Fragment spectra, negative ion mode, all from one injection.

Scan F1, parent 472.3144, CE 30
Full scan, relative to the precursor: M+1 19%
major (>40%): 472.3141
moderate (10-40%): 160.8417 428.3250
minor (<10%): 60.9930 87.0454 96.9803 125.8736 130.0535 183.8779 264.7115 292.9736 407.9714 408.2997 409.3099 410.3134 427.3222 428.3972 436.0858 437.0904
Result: Composition C29H43O5-; not identified further. What was isolated is the M+1 isotope of that ion. Retention 5.4 min.

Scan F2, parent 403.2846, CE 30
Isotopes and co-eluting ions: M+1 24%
major (>40%): 403.2845 [C25H39O4- (precursor)]
moderate (10-40%): 385.2732 [C25H37O3- (H2O lost)]
minor (<10%): 359.2941 [C24H39O2- (CO2 lost)] 363.2007
Result: Likely formula C25H40O4 ([M-H]-, ion C25H39O4-). Retention 6.1 min.

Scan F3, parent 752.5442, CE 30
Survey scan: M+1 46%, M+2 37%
major (>40%): 89.0242 [C3H5O3-] 101.0240 [C4H5O3-] 116.9282 119.0345 [C4H7O4-] 310.2747 [C19H36NO2-] 554.5132 [C34H68NO4-]
moderate (10-40%): 113.0246 [C5H5O3-] 160.8419 161.0443 [C6H9O5-] 179.0567 [C6H11O6-] 231.2698 581.3420 716.5698
Result: A weak lead: HexCer 34:0;O3, C40H79NO9, [M+Cl]-. Retention 5.6 min.

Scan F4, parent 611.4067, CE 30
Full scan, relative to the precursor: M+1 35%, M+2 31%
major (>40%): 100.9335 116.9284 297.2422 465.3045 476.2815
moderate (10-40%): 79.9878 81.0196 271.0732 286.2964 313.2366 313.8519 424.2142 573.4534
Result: Ion formula probably C34H57O9-. What was isolated is the M+2 isotope of that ion. Retention 6.4 min.

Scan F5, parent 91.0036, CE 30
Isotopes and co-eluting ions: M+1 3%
major (>40%): 44.9981 [CHO2- (CH2O2 lost)]
Result: Composition C2H3O4-; not identified further. A better scan would help confirm this. Retention 5.9 min.

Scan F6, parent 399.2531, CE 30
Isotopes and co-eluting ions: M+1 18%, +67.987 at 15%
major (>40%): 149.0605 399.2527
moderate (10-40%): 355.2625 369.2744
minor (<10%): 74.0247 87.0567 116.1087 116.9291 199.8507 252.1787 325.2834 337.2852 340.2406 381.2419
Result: Mass differences fit CO2 to 355.2625. Retention 6.0 min.

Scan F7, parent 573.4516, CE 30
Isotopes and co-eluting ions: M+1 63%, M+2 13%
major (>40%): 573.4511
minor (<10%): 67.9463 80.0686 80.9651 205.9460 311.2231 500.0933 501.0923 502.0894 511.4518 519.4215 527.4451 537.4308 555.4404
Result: Mass differences fit H2O to 555.4404, 2 H2O to 537.4308, CH2O2 to 527.4451. Retention 5.9 min.

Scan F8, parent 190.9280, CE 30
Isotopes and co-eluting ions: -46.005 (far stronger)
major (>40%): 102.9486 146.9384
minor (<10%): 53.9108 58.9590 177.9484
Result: Likely inorganic or metal-containing ion. Retention 6.0 min.

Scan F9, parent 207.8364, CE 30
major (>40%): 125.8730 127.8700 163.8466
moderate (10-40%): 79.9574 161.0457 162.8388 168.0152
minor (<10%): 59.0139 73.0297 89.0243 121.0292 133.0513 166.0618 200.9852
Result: Likely inorganic or metal-containing ion. The spectrum may be mixed. Retention 6.0 min.

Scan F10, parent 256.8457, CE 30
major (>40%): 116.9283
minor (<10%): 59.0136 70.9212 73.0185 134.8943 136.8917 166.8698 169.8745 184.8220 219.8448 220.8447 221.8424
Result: Likely inorganic or metal-containing ion. Retention 6.0 min.

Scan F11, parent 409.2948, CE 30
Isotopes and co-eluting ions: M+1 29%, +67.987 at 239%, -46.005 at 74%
major (>40%): 363.2893 [C23H39O3- (CH2O2 lost)]
moderate (10-40%): 152.9956
minor (<10%): 51.0739 116.9283 148.0431 191.0779 264.0136 323.2219 [C19H31O4- (C5H10O lost)] 367.3238 381.7788
Result: Ion formula probably C24H41O5-. This ion alone may not settle the call. Retention 6.2 min.

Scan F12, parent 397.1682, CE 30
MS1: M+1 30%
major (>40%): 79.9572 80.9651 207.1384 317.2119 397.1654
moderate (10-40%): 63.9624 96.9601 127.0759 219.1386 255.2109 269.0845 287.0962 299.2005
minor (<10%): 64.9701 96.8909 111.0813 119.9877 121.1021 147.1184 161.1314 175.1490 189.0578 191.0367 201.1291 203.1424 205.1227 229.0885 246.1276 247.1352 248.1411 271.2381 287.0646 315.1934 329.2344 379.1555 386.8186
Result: Formula candidates: C20H29O6S-, score 0.35. Mass differences fit SO3 to 317.2119. Retention 4.7 min.

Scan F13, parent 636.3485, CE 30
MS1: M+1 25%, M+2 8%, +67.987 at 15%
major (>40%): 112.9854 [C2H2NaO4-]
minor (<10%): 92.0874 100.9336 113.0242 116.9281 283.2628 311.3643 492.1387 500.9031 508.3384
Result: Ion formula probably C28H56NNaO11P-. This ion alone may not settle the call. Retention 6.3 min.

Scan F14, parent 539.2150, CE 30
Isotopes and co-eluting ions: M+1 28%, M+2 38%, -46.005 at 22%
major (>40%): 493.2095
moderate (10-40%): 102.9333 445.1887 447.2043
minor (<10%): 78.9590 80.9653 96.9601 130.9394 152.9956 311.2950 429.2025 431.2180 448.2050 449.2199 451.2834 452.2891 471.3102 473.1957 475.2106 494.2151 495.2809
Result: Formula candidates: C26H36ClN2O8-, score 0.43. Mass differences fit CH2O2 to 493.2095. Retention 5.0 min.

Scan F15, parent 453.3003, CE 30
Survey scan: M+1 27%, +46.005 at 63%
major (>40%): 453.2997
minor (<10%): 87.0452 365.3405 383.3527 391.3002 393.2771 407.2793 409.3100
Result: Ion formula probably C29H41O4-. Retention 6.1 min.

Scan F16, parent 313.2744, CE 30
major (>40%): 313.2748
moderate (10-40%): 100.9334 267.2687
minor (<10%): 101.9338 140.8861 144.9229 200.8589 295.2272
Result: Ion formula probably C19H37O3-. The spectrum may be mixed. Retention 5.9 min.

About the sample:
Organism or sample type: Mus musculus
Mass spectrometer: Thermo Orbitrap Exploris 120
Extract: 80% methanol-water
Dose: 24 mg/kg
Treatment: sodium fluoride (gavage)
Strain: C57BL/6J
Time: 8 weeks
Material: ileal contents
Project: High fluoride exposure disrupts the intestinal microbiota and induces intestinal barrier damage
